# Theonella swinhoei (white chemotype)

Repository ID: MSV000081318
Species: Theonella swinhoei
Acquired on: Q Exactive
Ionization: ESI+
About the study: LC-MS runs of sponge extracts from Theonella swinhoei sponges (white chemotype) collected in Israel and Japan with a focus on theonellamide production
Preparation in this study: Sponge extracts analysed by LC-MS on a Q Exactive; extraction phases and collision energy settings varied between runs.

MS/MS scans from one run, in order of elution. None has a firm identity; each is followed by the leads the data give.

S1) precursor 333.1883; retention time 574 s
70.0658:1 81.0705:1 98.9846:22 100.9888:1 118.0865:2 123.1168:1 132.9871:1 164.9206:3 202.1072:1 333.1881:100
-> Fragments with one fitting formula: 123.1168 C9H15+, 118.0865 C5H12NO2+, 70.0658 C4H8N+.

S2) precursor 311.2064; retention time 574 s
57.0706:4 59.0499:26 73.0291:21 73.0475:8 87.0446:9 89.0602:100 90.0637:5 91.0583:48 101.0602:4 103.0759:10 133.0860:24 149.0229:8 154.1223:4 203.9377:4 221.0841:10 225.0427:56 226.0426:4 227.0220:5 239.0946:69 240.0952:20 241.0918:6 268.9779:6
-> Ion formula probably C14H31O7+. Some main peaks are unassigned, so the spectrum may be mixed.

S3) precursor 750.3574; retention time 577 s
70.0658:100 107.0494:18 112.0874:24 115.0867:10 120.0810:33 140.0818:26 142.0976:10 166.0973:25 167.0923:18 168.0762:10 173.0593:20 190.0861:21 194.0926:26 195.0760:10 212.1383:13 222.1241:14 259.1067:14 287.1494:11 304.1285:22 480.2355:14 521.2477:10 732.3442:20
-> Ion formula probably C36H48N9O9+. Confidence 0.81.
Annotated peaks: m/z 70.0658 C4H8N+; m/z 107.0494 C7H7O+; m/z 112.0874 C5H10N3+; m/z 115.0867 C5H11N2O+; m/z 120.0810 C8H10N+; m/z 140.0818 C6H10N3O+; m/z 142.0976 C6H12N3O+; m/z 166.0973 C8H12N3O+; m/z 167.0923 C6H15O5+; m/z 173.0593 C9H7N3O+•; m/z 190.0861 C11H12NO2+; m/z 194.0926 C9H12N3O2+; m/z 222.1241 C11H16N3O2+; m/z 259.1067 C10H11N8O+; m/z 287.1494 C14H23O6+; m/z 304.1285 C11H14N9O2+; m/z 521.2477 C22H33N8O7+

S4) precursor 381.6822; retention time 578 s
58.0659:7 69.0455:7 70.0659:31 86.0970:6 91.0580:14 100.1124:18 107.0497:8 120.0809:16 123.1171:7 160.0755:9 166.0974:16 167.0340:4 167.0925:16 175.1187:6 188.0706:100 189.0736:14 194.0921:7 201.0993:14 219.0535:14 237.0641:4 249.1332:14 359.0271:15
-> Fragments with one fitting formula: 167.0925 C6H15O5+, 123.1171 C9H15+, 120.0809 C8H10N+, 107.0497 C7H7O+, 100.1124 C6H14N+, 86.0970 C5H12N+, 70.0659 C4H8N+, 69.0455 C3H5N2+.

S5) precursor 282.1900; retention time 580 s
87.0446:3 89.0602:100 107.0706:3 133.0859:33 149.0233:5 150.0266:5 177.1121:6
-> Likely 18-Crown-6, C1COCCOCCOCCOCCOCCO1 (C12H24O6, [M+NH4]+). Confidence 0.78.
Candidates for C12H24O6 [M+NH4]+, with the chance of each: 18-Crown-6, C1COCCOCCOCCOCCOCCO1: 0.78; other: 0.22
Annotated peaks: m/z 89.0602 C4H9O2+; m/z 133.0859 C6H13O3+; m/z 177.1121 C8H17O4+

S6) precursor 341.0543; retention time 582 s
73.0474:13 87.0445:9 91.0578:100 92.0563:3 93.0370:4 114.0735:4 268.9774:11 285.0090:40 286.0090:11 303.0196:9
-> Fragments with one fitting formula: 87.0445 C4H7O2+. Formula candidates: C12H13N4O6S+, score 0.17.

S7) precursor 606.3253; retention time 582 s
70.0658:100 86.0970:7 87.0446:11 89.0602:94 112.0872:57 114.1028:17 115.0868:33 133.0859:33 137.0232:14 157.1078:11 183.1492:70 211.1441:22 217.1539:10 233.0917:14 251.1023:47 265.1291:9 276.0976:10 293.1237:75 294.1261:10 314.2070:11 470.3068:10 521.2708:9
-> [M+H]+ of C28H43N7O8; a weak lead is nazumamide A, CCC(NC(=O)C(NC(=O)C1CCCN1C(=O)C(CCCNC(=N)N)NC(=O)c1cc(O)ccc1O)C(C)CC)C(=O)O or something close to it. Confidence 0.59.
Candidates for C28H43N7O8 [M+H]+, with the chance of each: nazumamide A, CCC(NC(=O)C(NC(=O)C1CCCN1C(=O)C(CCCNC(=N)N)NC(=O)c1cc(O)ccc1O)C(C)CC)C(=O)O: 0.59; CCC(C)C(NC(=O)C1CCCN1C(=O)C(CCCNC(=N)N)NC(=O)c1cc(O)ccc1O)C(=O)C(N)(CC)C(=O)O: 0.07; other: 0.34
Annotated peaks: m/z 70.0658 C4H8N+; m/z 86.0970 C5H12N+; m/z 87.0446 C4H7O2+; m/z 112.0872 C5H10N3+; m/z 114.1028 C5H12N3+; m/z 115.0868 C5H11N2O+; m/z 137.0232 C7H5O3+; m/z 183.1492 C10H19N2O+; m/z 211.1441 C11H19N2O2+; m/z 233.0917 C10H11N5O2+•; m/z 251.1023 C10H13N5O3+•; m/z 265.1291 C11H21O7+; m/z 293.1237 C12H21O8+; m/z 314.2070 C13H26N6O3+•

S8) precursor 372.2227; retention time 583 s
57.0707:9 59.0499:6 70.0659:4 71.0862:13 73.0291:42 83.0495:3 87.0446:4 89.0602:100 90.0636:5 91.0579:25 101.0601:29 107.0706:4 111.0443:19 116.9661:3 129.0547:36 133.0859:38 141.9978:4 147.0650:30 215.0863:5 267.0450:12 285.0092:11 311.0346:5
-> Ion C15H34NO9+, likely [M+NH4]+ of C15H30O9; structure open. Confidence 0.78.
Candidates for C15H30O9 [M+NH4]+, with the chance of each: O=C(O)CCOCCOCCOCCOCCOCCOCCO: 0.25; O=COCCOCCOCCOCCOCCOCCOCCO (in silico): 0.10; other: 0.65
Annotated peaks: m/z 57.0707 C4H9+; m/z 59.0499 C3H7O+; m/z 71.0862 C5H11+; m/z 73.0291 C3H5O2+; m/z 89.0602 C4H9O2+; m/z 101.0601 C5H9O2+; m/z 107.0706 C4H11O3+; m/z 111.0443 C6H7O2+; m/z 129.0547 C6H9O3+; m/z 133.0859 C6H13O3+; m/z 147.0650 C6H11O4+

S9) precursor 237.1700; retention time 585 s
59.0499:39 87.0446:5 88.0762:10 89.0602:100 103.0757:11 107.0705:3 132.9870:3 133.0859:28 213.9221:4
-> Ion formula probably C11H25O5+. This spectrum alone may not be enough to confirm it. Confidence 0.70.
Annotated peaks: m/z 59.0499 C3H7O+; m/z 87.0446 C4H7O2+; m/z 89.0602 C4H9O2+; m/z 103.0757 C5H11O2+; m/z 133.0859 C6H13O3+

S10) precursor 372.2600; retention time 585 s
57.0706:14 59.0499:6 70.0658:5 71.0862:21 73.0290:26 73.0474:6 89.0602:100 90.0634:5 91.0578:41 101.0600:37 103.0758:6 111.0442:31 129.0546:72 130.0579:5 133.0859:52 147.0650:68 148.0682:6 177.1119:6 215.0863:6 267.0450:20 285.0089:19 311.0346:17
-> Fragments with one fitting formula: 129.0546 C6H9O3+, 111.0442 C6H7O2+, 103.0758 C5H11O2+, 101.0600 C5H9O2+, 89.0602 C4H9O2+, 73.0290 C3H5O2+, 71.0862 C5H11+, 70.0658 C4H8N+, 59.0499 C3H7O+, 57.0706 C4H9+.

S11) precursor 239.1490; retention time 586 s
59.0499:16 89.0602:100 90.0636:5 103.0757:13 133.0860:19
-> Likely pentaethylene glycol, OCCOCCOCCOCCOCCO (C10H22O6, [M+H]+). Confidence 0.82.
Candidates for C10H22O6 [M+H]+, with the chance of each: pentaethylene glycol, OCCOCCOCCOCCOCCO: 0.82; other: 0.18
Annotated peaks: m/z 59.0499 C3H7O+; m/z 89.0602 C4H9O2+ (*CCOCCO); m/z 103.0757 C5H11O2+; m/z 133.0860 C6H13O3+ (*CCOCCOCCO)

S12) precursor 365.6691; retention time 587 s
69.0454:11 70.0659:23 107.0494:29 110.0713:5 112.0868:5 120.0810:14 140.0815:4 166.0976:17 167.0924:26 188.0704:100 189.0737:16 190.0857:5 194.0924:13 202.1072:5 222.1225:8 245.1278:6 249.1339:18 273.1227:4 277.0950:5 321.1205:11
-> Fragments with one fitting formula: 120.0810 C8H10N+, 112.0868 C5H10N3+, 107.0494 C7H7O+, 70.0659 C4H8N+, 69.0454 C3H5N2+.

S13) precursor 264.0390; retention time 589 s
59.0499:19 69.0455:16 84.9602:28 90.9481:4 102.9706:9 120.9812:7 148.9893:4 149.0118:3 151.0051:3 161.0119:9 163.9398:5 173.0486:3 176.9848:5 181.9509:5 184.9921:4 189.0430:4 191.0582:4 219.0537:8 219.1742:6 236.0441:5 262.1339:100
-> Fragments with one fitting formula: 69.0455 C3H5N2+, 59.0499 C3H7O+.

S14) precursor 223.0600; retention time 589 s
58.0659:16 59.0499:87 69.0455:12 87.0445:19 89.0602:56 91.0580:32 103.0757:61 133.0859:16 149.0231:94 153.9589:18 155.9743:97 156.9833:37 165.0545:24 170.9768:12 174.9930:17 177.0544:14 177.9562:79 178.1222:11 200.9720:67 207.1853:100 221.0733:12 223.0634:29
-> Ion formula probably C11H11O5+. Some main peaks are unassigned, so the spectrum may be mixed.

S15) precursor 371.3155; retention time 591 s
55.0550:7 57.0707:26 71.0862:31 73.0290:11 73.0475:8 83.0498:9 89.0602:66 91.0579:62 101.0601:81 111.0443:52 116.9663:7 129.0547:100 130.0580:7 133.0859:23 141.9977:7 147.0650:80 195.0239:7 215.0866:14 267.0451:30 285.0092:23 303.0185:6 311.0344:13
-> [M+H]+ of C22H42O4; probably Di(2-ethylhexyl) adipate, CCCCC(CC)COC(=O)CCCCC(=O)OCC(CC)CCCC or a near isomer. Class: Fatty Acyls. Confidence 0.81.
Candidates for C22H42O4 [M+H]+, with the chance of each: Di(2-ethylhexyl) adipate, CCCCC(CC)COC(=O)CCCCC(=O)OCC(CC)CCCC: 0.40; other: 0.60
Annotated peaks: m/z 55.0550 C4H7+; m/z 57.0707 C4H9+; m/z 71.0862 C5H11+; m/z 73.0290 C3H5O2+; m/z 83.0498 C5H7O+; m/z 101.0601 C5H9O2+; m/z 111.0443 C6H7O2+; m/z 129.0547 C6H9O3+; m/z 147.0650 C6H11O4+

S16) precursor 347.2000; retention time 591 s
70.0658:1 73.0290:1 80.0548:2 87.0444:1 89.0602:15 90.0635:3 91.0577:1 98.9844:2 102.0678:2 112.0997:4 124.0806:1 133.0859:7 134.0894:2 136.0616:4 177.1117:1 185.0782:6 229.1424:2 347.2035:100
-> Fragments with one fitting formula: 133.0859 C6H13O3+, 89.0602 C4H9O2+, 87.0444 C4H7O2+, 73.0290 C3H5O2+, 70.0658 C4H8N+.

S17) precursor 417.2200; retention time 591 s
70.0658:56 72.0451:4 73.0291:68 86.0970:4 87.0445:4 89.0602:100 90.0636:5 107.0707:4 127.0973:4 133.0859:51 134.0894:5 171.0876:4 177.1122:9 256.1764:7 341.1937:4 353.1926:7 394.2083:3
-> Fragments with one fitting formula: 133.0859 C6H13O3+, 89.0602 C4H9O2+, 73.0291 C3H5O2+, 70.0658 C4H8N+.

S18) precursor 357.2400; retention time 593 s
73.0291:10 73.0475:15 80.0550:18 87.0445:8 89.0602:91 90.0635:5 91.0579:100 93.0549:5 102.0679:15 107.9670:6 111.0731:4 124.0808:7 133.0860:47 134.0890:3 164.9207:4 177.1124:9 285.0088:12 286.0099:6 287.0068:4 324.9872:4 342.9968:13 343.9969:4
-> Fragments with one fitting formula: 133.0860 C6H13O3+, 89.0602 C4H9O2+, 87.0445 C4H7O2+, 73.0291 C3H5O2+.

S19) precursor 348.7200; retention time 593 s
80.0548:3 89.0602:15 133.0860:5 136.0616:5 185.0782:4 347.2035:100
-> Fragments with one fitting formula: 133.0860 C6H13O3+, 89.0602 C4H9O2+.

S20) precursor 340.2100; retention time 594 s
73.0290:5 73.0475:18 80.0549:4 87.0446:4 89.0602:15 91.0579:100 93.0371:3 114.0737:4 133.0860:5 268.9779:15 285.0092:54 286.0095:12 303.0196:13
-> Fragments with one fitting formula: 133.0860 C6H13O3+, 89.0602 C4H9O2+.

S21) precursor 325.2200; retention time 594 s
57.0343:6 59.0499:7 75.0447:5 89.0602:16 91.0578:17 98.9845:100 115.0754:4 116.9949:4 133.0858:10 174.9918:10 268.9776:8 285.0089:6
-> Fragments with one fitting formula: 89.0602 C4H9O2+, 75.0447 C3H7O2+, 59.0499 C3H7O+.

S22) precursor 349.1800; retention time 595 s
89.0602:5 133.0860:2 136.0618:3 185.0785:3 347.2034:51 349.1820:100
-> Fragments with one fitting formula: 136.0618 C5H6N5+, 89.0602 C4H9O2+.
